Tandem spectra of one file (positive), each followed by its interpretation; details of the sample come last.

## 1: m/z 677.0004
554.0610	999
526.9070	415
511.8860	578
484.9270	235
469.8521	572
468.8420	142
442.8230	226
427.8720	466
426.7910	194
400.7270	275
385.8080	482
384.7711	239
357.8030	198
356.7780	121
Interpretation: Reads as inorganic or metal-containing ion. Retention 39.7 min.

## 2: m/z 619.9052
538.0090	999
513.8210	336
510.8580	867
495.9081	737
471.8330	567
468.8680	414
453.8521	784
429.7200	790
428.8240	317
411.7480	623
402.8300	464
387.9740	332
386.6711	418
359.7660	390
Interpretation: Reads as inorganic or metal-containing ion. Retention 39.8 min.

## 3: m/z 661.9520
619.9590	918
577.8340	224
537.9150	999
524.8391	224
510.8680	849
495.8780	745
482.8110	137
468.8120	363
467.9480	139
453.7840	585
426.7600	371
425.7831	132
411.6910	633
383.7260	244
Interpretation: Reads as inorganic or metal-containing ion. Retention 39.7 min.

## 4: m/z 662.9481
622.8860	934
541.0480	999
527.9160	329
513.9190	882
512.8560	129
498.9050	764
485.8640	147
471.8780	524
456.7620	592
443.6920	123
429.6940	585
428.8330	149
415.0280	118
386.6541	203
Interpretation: Reads as inorganic or metal-containing ion. Retention 39.7 min.

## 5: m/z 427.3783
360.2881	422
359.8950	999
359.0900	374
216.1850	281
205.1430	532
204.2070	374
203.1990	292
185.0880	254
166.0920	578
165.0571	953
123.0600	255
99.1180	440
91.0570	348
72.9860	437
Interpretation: The ion is C26H51O4+. A better scan would help confirm this. Much of the strong signal is not assigned to this ion. Retention 39.7 min.

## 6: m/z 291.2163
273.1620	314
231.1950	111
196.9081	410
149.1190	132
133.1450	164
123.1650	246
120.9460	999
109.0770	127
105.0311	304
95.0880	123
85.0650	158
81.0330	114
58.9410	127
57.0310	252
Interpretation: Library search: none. No formula scored well. Precursor loses C2H4O2 to 231.1950. Retention 39.7 min.

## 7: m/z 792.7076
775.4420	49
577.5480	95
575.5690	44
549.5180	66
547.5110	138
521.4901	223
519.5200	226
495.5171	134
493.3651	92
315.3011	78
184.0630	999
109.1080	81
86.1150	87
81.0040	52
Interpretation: Ion formula probably C49H94NO6+. Much of the strong signal is not assigned to this ion. Retention 39.7 min.

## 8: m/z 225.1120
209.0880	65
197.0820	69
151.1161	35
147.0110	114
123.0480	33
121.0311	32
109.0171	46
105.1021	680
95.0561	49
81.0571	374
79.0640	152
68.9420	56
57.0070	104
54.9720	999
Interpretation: The ion is C12H17O4+. A better scan would help confirm this. Retention 39.7 min.

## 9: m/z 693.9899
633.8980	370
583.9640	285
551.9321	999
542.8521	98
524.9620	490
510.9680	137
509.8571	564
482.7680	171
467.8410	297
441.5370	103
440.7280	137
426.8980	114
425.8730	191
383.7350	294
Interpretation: Reads as inorganic or metal-containing ion. Retention 39.7 min.

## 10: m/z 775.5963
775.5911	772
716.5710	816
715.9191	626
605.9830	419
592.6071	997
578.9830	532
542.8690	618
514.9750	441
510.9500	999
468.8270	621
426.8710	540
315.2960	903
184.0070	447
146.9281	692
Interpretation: Ion formula probably C42H84N2O8P+. Much of the strong signal is not assigned to this ion. Retention 39.7 min.

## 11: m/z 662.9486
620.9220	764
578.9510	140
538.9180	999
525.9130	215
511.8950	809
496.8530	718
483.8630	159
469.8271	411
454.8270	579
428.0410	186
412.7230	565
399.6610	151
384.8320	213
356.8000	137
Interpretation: Reads as inorganic or metal-containing ion. Retention 39.7 min.

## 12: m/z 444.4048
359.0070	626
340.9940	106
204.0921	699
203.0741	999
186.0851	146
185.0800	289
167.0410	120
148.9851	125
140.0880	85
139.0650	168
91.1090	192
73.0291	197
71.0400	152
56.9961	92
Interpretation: Ion formula probably C26H54NO4+. Retention 39.7 min.

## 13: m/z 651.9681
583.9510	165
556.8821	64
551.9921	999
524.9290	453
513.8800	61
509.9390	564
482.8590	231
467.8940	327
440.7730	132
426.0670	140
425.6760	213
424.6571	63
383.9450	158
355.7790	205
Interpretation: Reads as inorganic or metal-containing ion. Retention 39.7 min.

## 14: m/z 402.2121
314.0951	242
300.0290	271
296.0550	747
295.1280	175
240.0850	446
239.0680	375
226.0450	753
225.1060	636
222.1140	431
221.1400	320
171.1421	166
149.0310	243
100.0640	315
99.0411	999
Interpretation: Ion formula probably C19H32NO8+. Much of the strong signal is not assigned to this ion. Retention 39.7 min.

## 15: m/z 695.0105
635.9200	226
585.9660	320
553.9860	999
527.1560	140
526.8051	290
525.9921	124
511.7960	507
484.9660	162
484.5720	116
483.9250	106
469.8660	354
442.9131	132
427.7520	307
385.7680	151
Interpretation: Reads as inorganic or metal-containing ion. Retention 39.7 min.

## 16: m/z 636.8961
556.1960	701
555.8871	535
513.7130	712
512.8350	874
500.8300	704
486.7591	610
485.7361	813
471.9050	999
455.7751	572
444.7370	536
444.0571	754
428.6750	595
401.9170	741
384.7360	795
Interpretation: Reads as inorganic or metal-containing ion. Retention 39.7 min.

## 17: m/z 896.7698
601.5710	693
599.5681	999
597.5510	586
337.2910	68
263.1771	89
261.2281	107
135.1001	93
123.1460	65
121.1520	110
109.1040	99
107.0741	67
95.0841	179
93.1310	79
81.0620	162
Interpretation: Ion formula probably C57H102NO6+. Retention 39.7 min.

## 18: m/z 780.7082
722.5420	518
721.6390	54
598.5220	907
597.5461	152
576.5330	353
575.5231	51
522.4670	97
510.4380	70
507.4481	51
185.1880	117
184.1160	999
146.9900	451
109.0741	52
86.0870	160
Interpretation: Ion formula probably C48H94NO6+. Much of the strong signal is not assigned to this ion. Retention 39.7 min.

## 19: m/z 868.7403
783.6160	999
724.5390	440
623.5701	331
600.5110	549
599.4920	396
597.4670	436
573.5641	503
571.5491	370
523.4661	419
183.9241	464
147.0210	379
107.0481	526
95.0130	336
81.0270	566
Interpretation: Ion formula probably C55H98NO6+. Much of the strong signal is not assigned to this ion. Retention 39.8 min.

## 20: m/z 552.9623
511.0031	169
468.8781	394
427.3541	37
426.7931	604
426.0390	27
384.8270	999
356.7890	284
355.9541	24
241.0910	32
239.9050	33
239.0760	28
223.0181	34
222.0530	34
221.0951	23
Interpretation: Reads as inorganic or metal-containing ion. A better scan would help confirm this. Retention 39.7 min.

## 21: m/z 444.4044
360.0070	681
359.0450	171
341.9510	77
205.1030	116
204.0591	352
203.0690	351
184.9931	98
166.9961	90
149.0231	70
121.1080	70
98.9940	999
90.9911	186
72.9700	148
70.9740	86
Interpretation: Ion formula probably C26H54NO4+. Retention 39.7 min.

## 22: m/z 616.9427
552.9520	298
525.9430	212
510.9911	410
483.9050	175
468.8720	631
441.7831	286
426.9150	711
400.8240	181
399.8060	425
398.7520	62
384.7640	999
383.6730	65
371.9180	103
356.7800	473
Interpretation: Reads as inorganic or metal-containing ion. Retention 39.8 min.

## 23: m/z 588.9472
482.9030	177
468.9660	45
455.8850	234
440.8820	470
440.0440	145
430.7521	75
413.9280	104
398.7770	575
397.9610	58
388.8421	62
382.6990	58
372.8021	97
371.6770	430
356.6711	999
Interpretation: Reads as inorganic or metal-containing ion. Retention 39.7 min.

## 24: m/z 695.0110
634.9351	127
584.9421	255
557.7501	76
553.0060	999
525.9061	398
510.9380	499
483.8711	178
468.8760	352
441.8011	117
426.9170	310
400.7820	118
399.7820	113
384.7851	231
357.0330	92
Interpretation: Reads as inorganic or metal-containing ion. Retention 39.7 min.

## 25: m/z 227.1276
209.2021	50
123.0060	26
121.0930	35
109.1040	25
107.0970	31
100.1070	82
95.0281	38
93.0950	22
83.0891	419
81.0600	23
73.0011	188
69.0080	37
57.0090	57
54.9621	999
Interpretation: The ion is C12H19O4+. A better scan would help confirm this. Much of the strong signal is not assigned to this ion. Retention 39.7 min.

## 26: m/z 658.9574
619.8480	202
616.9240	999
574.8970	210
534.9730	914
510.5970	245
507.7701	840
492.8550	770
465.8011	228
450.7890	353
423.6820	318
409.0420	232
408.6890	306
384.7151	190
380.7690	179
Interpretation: Reads as inorganic or metal-containing ion. Retention 39.7 min.

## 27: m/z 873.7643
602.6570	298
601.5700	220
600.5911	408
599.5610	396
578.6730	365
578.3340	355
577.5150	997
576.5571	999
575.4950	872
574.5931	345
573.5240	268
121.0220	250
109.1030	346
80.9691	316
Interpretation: Ion formula probably C54H101N2O6+. Another ion of the same compound would help confirm this. Retention 39.7 min.

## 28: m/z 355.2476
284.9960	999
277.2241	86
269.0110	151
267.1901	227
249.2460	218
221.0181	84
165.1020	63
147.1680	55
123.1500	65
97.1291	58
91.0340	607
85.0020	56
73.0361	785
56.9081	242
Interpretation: Reads as siloxane background ion. A better scan would help confirm this. Retention 39.7 min.

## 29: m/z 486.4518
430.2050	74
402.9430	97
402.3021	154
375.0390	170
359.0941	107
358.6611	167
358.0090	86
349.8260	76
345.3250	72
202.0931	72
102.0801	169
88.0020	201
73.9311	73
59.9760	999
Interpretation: Ion formula probably C29H60NO4+. Much of the strong signal is not assigned to this ion. Retention 39.7 min.

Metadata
Species: Homo sapiens
Mass spectrometer: Orbitrap Eclipse
Study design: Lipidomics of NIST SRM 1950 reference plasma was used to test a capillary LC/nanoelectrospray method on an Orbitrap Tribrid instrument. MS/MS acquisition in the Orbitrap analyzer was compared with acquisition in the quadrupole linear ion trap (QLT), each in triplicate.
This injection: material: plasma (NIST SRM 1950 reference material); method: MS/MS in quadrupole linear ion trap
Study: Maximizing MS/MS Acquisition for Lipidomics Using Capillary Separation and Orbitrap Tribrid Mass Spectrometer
